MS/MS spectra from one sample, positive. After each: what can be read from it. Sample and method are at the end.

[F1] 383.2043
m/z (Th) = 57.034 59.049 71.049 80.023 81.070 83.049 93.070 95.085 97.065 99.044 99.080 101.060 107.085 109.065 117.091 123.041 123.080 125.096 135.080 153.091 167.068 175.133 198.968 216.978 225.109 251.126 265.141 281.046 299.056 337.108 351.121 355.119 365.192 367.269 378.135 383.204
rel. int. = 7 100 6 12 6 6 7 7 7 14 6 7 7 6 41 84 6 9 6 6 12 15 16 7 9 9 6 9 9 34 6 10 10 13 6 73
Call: Ion formula probably C18H32NaO7+. Another ion of the same compound would help confirm this. RT = 246 s.
Assigned peaks: m/z 57.034 C3H5O+; m/z 59.049 C3H7O+; m/z 71.049 C4H7O+; m/z 81.070 C6H9+; m/z 83.049 C5H7O+; m/z 93.070 C7H9+; m/z 95.085 C7H11+; m/z 97.065 C6H9O+; m/z 99.044 C5H7O2+; m/z 99.080 C6H11O+; m/z 101.060 C5H9O2+; m/z 107.085 C8H11+; m/z 109.065 C7H9O+; m/z 117.091 C6H13O2+; m/z 123.041 C5H8NaO2+; m/z 123.080 C8H11O+; m/z 125.096 C8H13O+; m/z 135.080 C9H11O+; m/z 153.091 C9H13O2+; m/z 167.068 C7H12NaO3+; m/z 175.133 C9H19O3+; m/z 225.109 C10H18NaO4+; m/z 251.126 C12H20NaO4+; m/z 265.141 C13H22NaO4+; m/z 365.192 C18H30NaO6+; m/z 383.204 C18H32NaO7+ precursor

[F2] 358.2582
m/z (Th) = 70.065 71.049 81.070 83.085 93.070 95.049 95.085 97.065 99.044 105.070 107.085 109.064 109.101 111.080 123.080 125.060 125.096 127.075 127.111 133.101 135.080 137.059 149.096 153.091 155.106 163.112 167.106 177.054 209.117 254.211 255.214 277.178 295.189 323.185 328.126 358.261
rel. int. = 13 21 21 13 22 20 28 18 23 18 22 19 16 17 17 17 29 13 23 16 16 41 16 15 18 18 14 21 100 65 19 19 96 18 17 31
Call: Ion formula C19H36NO5+; adduct and structure open. This scan alone may not settle the call. RT = 256 s.
Assigned peaks: m/z 71.049 C4H7O+; m/z 81.070 C6H9+; m/z 83.085 C6H11+; m/z 93.070 C7H9+; m/z 95.049 C6H7O+; m/z 95.085 C7H11+; m/z 97.065 C6H9O+; m/z 99.044 C5H7O2+; m/z 105.070 C8H9+; m/z 107.085 C8H11+; m/z 109.064 C7H9O+; m/z 109.101 C8H13+; m/z 111.080 C7H11O+; m/z 123.080 C8H11O+; m/z 125.060 C7H9O2+; m/z 125.096 C8H13O+; m/z 127.075 C7H11O2+; m/z 127.111 C8H15O+; m/z 133.101 C10H13+; m/z 135.080 C9H11O+; m/z 137.059 C8H9O2+; m/z 149.096 C10H13O+; m/z 153.091 C9H13O2+; m/z 155.106 C9H15O2+; m/z 163.112 C11H15O+; m/z 167.106 C10H15O2+; m/z 177.054 C10H9O3+; m/z 254.211 C15H28NO2+; m/z 277.178 C17H25O3+; m/z 295.189 C17H27O4+; m/z 358.261 C19H36NO5+ precursor

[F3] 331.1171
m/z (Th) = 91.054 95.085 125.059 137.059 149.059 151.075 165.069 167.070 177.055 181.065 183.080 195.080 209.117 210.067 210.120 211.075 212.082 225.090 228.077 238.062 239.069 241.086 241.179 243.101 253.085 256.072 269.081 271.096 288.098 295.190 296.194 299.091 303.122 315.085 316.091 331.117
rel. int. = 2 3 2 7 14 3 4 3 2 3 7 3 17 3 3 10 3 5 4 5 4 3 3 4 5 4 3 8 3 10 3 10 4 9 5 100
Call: Ion C18H19O6+, likely [M+H]+ of C18H18O6; structure open. RT = 257 s.
Assigned peaks: m/z 91.054 C7H7+; m/z 95.085 C7H11+; m/z 125.059 C7H9O2+; m/z 137.059 C8H9O2+; m/z 149.059 C9H9O2+; m/z 151.075 C9H11O2+; m/z 165.069 C13H9+; m/z 167.070 C9H11O3+; m/z 177.055 C10H9O3+; m/z 181.065 C13H9O+; m/z 183.080 C13H11O+; m/z 195.080 C14H11O+; m/z 210.067 C14H10O2+•; m/z 211.075 C14H11O2+; m/z 212.082 C14H12O2+•; m/z 225.090 C15H13O2+; m/z 228.077 C14H12O3+•; m/z 238.062 C15H10O3+•; m/z 239.069 C15H11O3+; m/z 241.086 C15H13O3+; m/z 243.101 C15H15O3+; m/z 253.085 C16H13O3+; m/z 256.072 C15H12O4+•; m/z 269.081 C16H13O4+; m/z 271.096 C16H15O4+; m/z 288.098 C16H16O5+•; m/z 299.091 C17H15O5+; m/z 303.122 C17H19O5+; m/z 315.085 C17H15O6+; m/z 331.117 C18H19O6+ precursor

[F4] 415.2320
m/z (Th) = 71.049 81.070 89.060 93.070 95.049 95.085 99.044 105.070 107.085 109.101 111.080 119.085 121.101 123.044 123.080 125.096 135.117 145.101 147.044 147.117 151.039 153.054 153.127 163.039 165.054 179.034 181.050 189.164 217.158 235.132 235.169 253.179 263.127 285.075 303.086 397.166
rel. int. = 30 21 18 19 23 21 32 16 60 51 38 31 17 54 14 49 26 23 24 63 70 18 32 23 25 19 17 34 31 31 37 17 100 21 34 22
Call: Ion formula C21H35O8+; adduct and structure open. This scan alone may not settle the call. RT = 255 s.
Assigned peaks: m/z 71.049 C4H7O+; m/z 81.070 C6H9+; m/z 89.060 C4H9O2+; m/z 93.070 C7H9+; m/z 95.049 C6H7O+; m/z 95.085 C7H11+; m/z 99.044 C5H7O2+; m/z 105.070 C8H9+; m/z 107.085 C8H11+; m/z 109.101 C8H13+; m/z 111.080 C7H11O+; m/z 119.085 C9H11+; m/z 121.101 C9H13+; m/z 123.044 C7H7O2+; m/z 123.080 C8H11O+; m/z 125.096 C8H13O+; m/z 135.117 C10H15+; m/z 145.101 C11H13+; m/z 147.044 C9H7O2+; m/z 147.117 C11H15+; m/z 151.039 C8H7O3+; m/z 153.054 C8H9O3+; m/z 153.127 C10H17O+; m/z 163.039 C9H7O3+; m/z 165.054 C9H9O3+; m/z 179.034 C9H7O4+; m/z 181.050 C9H9O4+; m/z 189.164 C14H21+; m/z 217.158 C15H21O+; m/z 235.132 C14H19O3+; m/z 235.169 C15H23O2+; m/z 253.179 C15H25O3+

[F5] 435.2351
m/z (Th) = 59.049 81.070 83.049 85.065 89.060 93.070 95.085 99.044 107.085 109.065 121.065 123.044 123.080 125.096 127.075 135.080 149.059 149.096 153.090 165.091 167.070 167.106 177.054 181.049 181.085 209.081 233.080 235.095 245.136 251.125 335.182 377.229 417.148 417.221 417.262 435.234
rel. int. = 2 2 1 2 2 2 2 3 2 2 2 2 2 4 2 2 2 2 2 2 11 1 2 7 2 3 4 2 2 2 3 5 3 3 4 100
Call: Ion formula probably C22H36NaO7+. RT = 250 s.
Assigned peaks: m/z 59.049 C3H7O+; m/z 81.070 C6H9+; m/z 83.049 C5H7O+; m/z 85.065 C5H9O+; m/z 89.060 C4H9O2+; m/z 93.070 C7H9+; m/z 95.085 C7H11+; m/z 99.044 C5H7O2+; m/z 107.085 C8H11+; m/z 109.065 C7H9O+; m/z 121.065 C8H9O+; m/z 123.044 C7H7O2+; m/z 123.080 C8H11O+; m/z 125.096 C8H13O+; m/z 127.075 C7H11O2+; m/z 135.080 C9H11O+; m/z 149.059 C9H9O2+; m/z 149.096 C10H13O+; m/z 153.090 C9H13O2+; m/z 165.091 C10H13O2+; m/z 167.070 C9H11O3+; m/z 167.106 C10H15O2+; m/z 177.054 C10H9O3+; m/z 181.049 C9H9O4+; m/z 209.081 C11H13O4+; m/z 233.080 C13H13O4+; m/z 235.095 C13H15O4+; m/z 245.136 C10H22NaO5+; m/z 251.125 C12H20NaO4+; m/z 335.182 C17H28NaO5+; m/z 377.229 C20H34NaO5+; m/z 435.234 C22H36NaO7+ precursor

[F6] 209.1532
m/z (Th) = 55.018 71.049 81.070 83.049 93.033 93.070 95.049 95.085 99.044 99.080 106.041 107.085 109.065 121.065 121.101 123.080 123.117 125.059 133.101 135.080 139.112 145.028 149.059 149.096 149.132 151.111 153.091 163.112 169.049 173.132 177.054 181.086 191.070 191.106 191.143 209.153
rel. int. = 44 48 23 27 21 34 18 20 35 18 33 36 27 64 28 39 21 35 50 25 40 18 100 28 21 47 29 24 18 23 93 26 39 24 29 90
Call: Ion C13H21O2+, likely [M+H]+ of C13H20O2; structure open. RT = 244 s.
Assigned peaks: m/z 55.018 C3H3O+; m/z 71.049 C4H7O+; m/z 81.070 C6H9+; m/z 83.049 C5H7O+; m/z 93.033 C6H5O+; m/z 93.070 C7H9+; m/z 95.049 C6H7O+; m/z 95.085 C7H11+; m/z 99.044 C5H7O2+; m/z 99.080 C6H11O+; m/z 106.041 C7H6O+•; m/z 107.085 C8H11+; m/z 109.065 C7H9O+; m/z 121.065 C8H9O+; m/z 121.101 C9H13+; m/z 123.080 C8H11O+; m/z 123.117 C9H15+; m/z 125.059 C7H9O2+; m/z 133.101 C10H13+; m/z 135.080 C9H11O+; m/z 139.112 C9H15O+; m/z 149.096 C10H13O+; m/z 149.132 C11H17+; m/z 151.111 C10H15O+; m/z 153.091 C9H13O2+; m/z 163.112 C11H15O+; m/z 173.132 C13H17+; m/z 191.143 C13H19O+; m/z 209.153 C13H21O2+ precursor

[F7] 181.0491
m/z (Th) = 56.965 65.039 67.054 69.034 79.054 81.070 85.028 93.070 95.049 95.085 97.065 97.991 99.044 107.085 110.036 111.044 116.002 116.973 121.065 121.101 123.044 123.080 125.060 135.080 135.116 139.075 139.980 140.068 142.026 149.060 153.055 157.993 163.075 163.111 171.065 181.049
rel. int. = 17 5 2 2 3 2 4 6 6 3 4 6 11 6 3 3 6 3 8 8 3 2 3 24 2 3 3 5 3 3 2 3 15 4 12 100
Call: Ion formula C9H9O4+; adduct and structure open. RT = 252 s

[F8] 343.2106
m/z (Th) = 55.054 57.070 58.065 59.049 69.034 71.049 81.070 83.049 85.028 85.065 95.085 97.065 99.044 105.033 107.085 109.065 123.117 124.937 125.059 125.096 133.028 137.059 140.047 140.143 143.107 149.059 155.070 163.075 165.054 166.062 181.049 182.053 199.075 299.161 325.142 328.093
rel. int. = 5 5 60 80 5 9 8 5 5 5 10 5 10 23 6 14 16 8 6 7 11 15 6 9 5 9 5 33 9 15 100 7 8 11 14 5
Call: Reads as metal adduct ion. RT = 244 s

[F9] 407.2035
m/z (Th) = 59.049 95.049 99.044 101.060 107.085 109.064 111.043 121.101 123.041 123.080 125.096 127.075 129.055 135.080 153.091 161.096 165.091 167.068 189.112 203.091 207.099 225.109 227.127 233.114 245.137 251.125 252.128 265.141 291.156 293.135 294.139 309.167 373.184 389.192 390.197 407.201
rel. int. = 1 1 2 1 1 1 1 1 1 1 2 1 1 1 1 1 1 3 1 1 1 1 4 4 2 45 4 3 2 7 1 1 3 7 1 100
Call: Ion formula probably C20H32NaO7+. This scan alone may not settle the call. RT = 248 s.
Assigned peaks: m/z 125.096 C8H13O+; m/z 167.068 C7H12NaO3+; m/z 227.127 C12H19O4+; m/z 233.114 C12H18NaO3+; m/z 251.125 C12H20NaO4+; m/z 265.141 C13H22NaO4+; m/z 293.135 C14H22NaO5+; m/z 389.192 C20H30NaO6+; m/z 407.201 C20H32NaO7+ precursor

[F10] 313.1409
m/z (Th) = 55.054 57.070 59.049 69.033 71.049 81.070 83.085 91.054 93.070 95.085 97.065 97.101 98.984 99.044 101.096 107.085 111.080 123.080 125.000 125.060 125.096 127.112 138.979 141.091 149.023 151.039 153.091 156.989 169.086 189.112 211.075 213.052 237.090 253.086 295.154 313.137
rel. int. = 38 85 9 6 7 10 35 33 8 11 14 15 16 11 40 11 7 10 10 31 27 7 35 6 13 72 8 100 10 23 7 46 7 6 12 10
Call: Fragments with one fitting formula: 141.091 C8H13O2+, 127.112 C8H15O+, 125.096 C8H13O+, 125.060 C7H9O2+, 123.080 C8H11O+, 111.080 C7H11O+, 107.085 C8H11+, 101.096 C6H13O+, 99.044 C5H7O2+, 97.101 C7H13+, 97.065 C6H9O+, 95.085 C7H11+, 93.070 C7H9+, 91.054 C7H7+, 83.085 C6H11+, 81.070 C6H9+, 71.049 C4H7O+, 69.033 C4H5O+, 59.049 C3H7O+, 57.070 C4H9+, 55.054 C4H7+. Formula candidates: C12H26O7P+, score 0.10. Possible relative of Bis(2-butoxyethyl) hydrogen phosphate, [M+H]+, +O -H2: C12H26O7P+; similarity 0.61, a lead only. RT = 246 s

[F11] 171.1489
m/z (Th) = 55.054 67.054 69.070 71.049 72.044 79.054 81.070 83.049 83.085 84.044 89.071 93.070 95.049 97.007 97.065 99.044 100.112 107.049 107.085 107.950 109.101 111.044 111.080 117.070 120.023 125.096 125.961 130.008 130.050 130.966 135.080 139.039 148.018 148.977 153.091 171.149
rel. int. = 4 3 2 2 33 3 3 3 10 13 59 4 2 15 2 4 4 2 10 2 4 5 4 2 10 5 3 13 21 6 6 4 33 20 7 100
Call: Ion C9H19N2O+, likely [M+H]+ of C9H18N2O; structure open. This scan alone may not settle the call. RT = 250 s.
Assigned peaks: m/z 55.054 C4H7+; m/z 67.054 C5H7+; m/z 72.044 C3H6NO+; m/z 79.054 C6H7+; m/z 81.070 C6H9+; m/z 83.049 C5H7O+; m/z 83.085 C6H11+; m/z 84.044 C4H6NO+; m/z 89.071 C3H9N2O+; m/z 93.070 C7H9+; m/z 100.112 C6H14N+; m/z 107.085 C8H11+; m/z 109.101 C8H13+; m/z 111.080 C7H11O+; m/z 125.096 C8H13O+; m/z 171.149 C9H19N2O+ precursor

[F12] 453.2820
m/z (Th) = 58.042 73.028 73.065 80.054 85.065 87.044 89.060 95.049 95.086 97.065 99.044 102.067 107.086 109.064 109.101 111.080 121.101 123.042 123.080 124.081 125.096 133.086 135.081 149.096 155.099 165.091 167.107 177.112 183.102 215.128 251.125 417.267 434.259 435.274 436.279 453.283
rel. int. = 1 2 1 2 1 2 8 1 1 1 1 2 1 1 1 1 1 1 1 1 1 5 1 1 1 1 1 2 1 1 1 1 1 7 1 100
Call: Ion C23H42NaO7+, likely [M+Na]+ of C23H42O7; structure open. This scan alone may not settle the call. RT = 248 s.
Assigned peaks: m/z 73.028 C3H5O2+; m/z 73.065 C4H9O+; m/z 85.065 C5H9O+; m/z 87.044 C4H7O2+; m/z 89.060 C4H9O2+; m/z 95.049 C6H7O+; m/z 95.086 C7H11+; m/z 97.065 C6H9O+; m/z 99.044 C5H7O2+; m/z 107.086 C8H11+; m/z 109.064 C7H9O+; m/z 109.101 C8H13+; m/z 111.080 C7H11O+; m/z 121.101 C9H13+; m/z 123.042 C5H8NaO2+; m/z 123.080 C8H11O+; m/z 125.096 C8H13O+; m/z 133.086 C6H13O3+; m/z 135.081 C9H11O+; m/z 149.096 C10H13O+; m/z 165.091 C10H13O2+; m/z 167.107 C10H15O2+; m/z 177.112 C8H17O4+; m/z 183.102 C10H15O3+; m/z 215.128 C11H19O4+; m/z 251.125 C12H20NaO4+; m/z 453.283 C23H42NaO7+ precursor

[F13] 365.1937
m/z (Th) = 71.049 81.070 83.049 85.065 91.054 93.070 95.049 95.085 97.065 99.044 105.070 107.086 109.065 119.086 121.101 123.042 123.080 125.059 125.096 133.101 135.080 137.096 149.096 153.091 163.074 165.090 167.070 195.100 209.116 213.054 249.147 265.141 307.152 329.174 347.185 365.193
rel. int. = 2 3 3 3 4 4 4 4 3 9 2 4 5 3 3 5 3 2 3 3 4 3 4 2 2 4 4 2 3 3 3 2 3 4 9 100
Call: Ion formula probably C18H30NaO6+. This scan alone may not settle the call. RT = 255 s.
Assigned peaks: m/z 71.049 C4H7O+; m/z 81.070 C6H9+; m/z 83.049 C5H7O+; m/z 85.065 C5H9O+; m/z 91.054 C7H7+; m/z 93.070 C7H9+; m/z 95.049 C6H7O+; m/z 95.085 C7H11+; m/z 97.065 C6H9O+; m/z 99.044 C5H7O2+; m/z 105.070 C8H9+; m/z 107.086 C8H11+; m/z 109.065 C7H9O+; m/z 119.086 C9H11+; m/z 121.101 C9H13+; m/z 123.042 C5H8NaO2+; m/z 123.080 C8H11O+; m/z 125.059 C7H9O2+; m/z 125.096 C8H13O+; m/z 133.101 C10H13+; m/z 135.080 C9H11O+; m/z 137.096 C9H13O+; m/z 149.096 C10H13O+; m/z 153.091 C9H13O2+; m/z 165.090 C10H13O2+; m/z 167.070 C9H11O3+; m/z 249.147 C15H21O3+; m/z 265.141 C13H22NaO4+; m/z 307.152 C15H24NaO5+; m/z 365.193 C18H30NaO6+ precursor

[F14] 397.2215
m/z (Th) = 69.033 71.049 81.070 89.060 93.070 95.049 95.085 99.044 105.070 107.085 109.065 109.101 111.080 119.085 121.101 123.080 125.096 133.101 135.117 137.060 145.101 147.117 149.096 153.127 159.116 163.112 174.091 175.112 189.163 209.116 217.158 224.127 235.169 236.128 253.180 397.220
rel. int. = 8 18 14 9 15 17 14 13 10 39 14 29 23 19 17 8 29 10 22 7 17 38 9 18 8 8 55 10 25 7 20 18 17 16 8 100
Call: Ion formula C21H33O7+; adduct and structure open. RT = 255 s.
Assigned peaks: m/z 69.033 C4H5O+; m/z 71.049 C4H7O+; m/z 81.070 C6H9+; m/z 89.060 C4H9O2+; m/z 93.070 C7H9+; m/z 95.049 C6H7O+; m/z 95.085 C7H11+; m/z 99.044 C5H7O2+; m/z 105.070 C8H9+; m/z 107.085 C8H11+; m/z 109.065 C7H9O+; m/z 109.101 C8H13+; m/z 111.080 C7H11O+; m/z 119.085 C9H11+; m/z 121.101 C9H13+; m/z 123.080 C8H11O+; m/z 125.096 C8H13O+; m/z 133.101 C10H13+; m/z 135.117 C10H15+; m/z 137.060 C8H9O2+; m/z 145.101 C11H13+; m/z 147.117 C11H15+; m/z 149.096 C10H13O+; m/z 153.127 C10H17O+; m/z 159.116 C12H15+; m/z 163.112 C11H15O+; m/z 175.112 C12H15O+; m/z 189.163 C14H21+; m/z 209.116 C12H17O3+; m/z 217.158 C15H21O+; m/z 235.169 C15H23O2+; m/z 253.180 C15H25O3+; m/z 397.220 C21H33O7+ precursor

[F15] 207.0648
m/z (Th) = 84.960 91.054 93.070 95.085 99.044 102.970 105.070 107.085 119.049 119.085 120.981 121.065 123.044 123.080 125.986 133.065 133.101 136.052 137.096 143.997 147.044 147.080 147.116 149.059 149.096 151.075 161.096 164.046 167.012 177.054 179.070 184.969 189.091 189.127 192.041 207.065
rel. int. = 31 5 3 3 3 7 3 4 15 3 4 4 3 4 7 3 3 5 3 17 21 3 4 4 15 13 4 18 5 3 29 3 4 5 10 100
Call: Ion formula C11H11O4+; adduct and structure open. This scan alone may not settle the call. RT = 248 s.
Assigned peaks: m/z 91.054 C7H7+; m/z 93.070 C7H9+; m/z 99.044 C5H7O2+; m/z 105.070 C8H9+; m/z 107.085 C8H11+; m/z 119.049 C8H7O+; m/z 119.085 C9H11+; m/z 121.065 C8H9O+; m/z 123.044 C7H7O2+; m/z 123.080 C8H11O+; m/z 133.065 C9H9O+; m/z 136.052 C8H8O2+•; m/z 147.044 C9H7O2+; m/z 149.059 C9H9O2+; m/z 151.075 C9H11O2+; m/z 164.046 C9H8O3+•; m/z 177.054 C10H9O3+; m/z 179.070 C10H11O3+; m/z 192.041 C10H8O4+•; m/z 207.065 C11H11O4+ precursor

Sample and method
Source given for the study: built environment
Instrument: Q Exactive
Preparation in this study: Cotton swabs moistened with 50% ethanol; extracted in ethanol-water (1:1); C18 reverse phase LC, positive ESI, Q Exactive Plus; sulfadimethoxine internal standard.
Sample: method: C18 positive ESI Q Exactive Plus; extract: 50% ethanol; material: linoleum surface swab; surface location: floor_Lab; setting: research building
Project: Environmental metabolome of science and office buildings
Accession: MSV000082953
